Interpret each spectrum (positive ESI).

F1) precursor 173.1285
59.891 3
65.013 5 C3HN2+ loss of C5H16O2
86.084 24
86.863 4
87.092 12 C4H11N2+ loss of C4H6O2
100.112 26 C6H14N+ loss of C2H3NO2
111.044 6
112.076 9 C6H10NO+ loss of C2H7NO
113.010 4
113.964 8
114.091 36 C6H12NO+ loss of C2H5NO
119.974 7
128.143 100
130.967 12
131.951 6
137.984 5
141.077 4
143.846 4
144.868 4
155.070 28
155.118 47 C8H15N2O+ loss of H2O
156.102 16 C8H14NO2+ loss of NH3
157.832 4
159.886 4
160.893 4
-> C8H17N2O2+; most likely C8H16N2O2 as [M+H]+. No structure assigned. RT = 0.1 min

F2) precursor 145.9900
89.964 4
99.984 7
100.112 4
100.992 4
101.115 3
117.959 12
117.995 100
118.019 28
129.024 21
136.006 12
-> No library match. Ranked ion formulas (unconfirmed): C4H4NO3S+, score 0.84. Top candidate: [M+H]+ of C4H3NO3S. If C4H4NO3S+: peaks explained: 117.995 C3H4NO2S+, 117.959 C2NO3S+, 99.984 C3H2NOS+. Precursor loses CO to 117.995, C2H4 to 117.959. RT = 0.4 min

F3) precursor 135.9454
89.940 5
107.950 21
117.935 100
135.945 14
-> Likely inorganic or metal-containing ion. RT = 0.8 min

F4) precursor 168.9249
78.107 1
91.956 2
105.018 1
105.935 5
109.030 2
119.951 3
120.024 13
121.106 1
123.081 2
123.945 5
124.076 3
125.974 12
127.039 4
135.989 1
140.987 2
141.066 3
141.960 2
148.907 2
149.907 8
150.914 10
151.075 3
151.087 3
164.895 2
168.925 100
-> Likely inorganic or metal-containing ion. RT = 1.0 min

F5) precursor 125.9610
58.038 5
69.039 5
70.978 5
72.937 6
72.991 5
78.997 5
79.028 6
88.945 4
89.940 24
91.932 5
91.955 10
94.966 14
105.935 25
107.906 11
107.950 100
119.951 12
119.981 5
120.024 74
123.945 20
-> Likely inorganic or metal-containing ion. RT = 1.1 min

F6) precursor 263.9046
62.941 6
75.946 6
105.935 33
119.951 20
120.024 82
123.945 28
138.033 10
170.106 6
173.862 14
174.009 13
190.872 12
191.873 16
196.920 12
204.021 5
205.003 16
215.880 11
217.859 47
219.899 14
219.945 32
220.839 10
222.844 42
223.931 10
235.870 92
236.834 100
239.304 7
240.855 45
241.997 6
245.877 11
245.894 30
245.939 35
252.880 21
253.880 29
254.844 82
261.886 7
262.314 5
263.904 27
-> Likely inorganic or metal-containing ion. RT = 1.2 min

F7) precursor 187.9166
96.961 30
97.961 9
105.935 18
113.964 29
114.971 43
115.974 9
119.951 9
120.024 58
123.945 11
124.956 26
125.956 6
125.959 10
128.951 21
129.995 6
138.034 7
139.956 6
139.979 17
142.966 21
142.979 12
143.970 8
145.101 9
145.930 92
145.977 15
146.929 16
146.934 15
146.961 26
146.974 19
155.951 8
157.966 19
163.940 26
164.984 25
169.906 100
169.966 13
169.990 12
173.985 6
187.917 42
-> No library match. Formula: undetermined. Precursor loses H2O to 169.906. RT = 1.3 min

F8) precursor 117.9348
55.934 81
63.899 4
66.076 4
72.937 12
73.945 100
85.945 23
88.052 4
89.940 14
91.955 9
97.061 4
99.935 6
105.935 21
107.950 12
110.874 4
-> Likely inorganic or metal-containing ion. RT = 1.4 min

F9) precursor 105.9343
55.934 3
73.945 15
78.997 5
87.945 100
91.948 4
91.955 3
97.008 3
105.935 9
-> Likely inorganic or metal-containing ion. RT = 1.5 min

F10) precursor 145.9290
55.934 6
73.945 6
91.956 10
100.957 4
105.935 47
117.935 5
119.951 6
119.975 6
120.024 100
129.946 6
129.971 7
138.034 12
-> Likely inorganic or metal-containing ion. RT = 1.5 min

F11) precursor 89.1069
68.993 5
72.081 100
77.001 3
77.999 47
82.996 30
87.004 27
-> C4H13N2+; most likely C4H12N2 as [M+H]+. No structure assigned. Some main peaks are unassigned, so the spectrum may be mixed. RT = 1.8 min

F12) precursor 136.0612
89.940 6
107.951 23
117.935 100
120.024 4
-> Ion formula probably C5H6N5+. Some main peaks are unassigned, so the spectrum may be mixed. RT = 1.8 min

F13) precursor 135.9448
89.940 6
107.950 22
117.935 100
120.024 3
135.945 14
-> Likely inorganic or metal-containing ion. RT = 1.9 min

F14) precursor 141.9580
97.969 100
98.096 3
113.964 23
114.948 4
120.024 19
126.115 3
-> Likely inorganic or metal-containing ion. RT = 1.9 min

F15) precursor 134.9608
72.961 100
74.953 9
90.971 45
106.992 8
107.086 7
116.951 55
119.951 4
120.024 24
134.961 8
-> Likely inorganic or metal-containing ion. RT = 2.0 min

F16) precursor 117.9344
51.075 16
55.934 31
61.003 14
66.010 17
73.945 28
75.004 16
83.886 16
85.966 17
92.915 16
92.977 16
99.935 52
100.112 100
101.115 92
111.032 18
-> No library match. Formula: undetermined. Precursor loses CO2 to 73.945. RT = 2.0 min

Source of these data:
Source given for the study: environmental samples
Instrument: LTQ Orbitrap Velos Pro
Preparation in this study: Filtered stream water, nano-HPLC on in-house C18 column (ACN/water/formic acid gradient), LTQ Orbitrap Velos Pro, positive ESI, data-dependent top 5 CID MS2.
Run details: time: day 0; material: stream water; treatment: DBNPA biocide; health: hydraulic fracturing unimpacted; microcosm type: biotic; setting: West Elk stream
Project: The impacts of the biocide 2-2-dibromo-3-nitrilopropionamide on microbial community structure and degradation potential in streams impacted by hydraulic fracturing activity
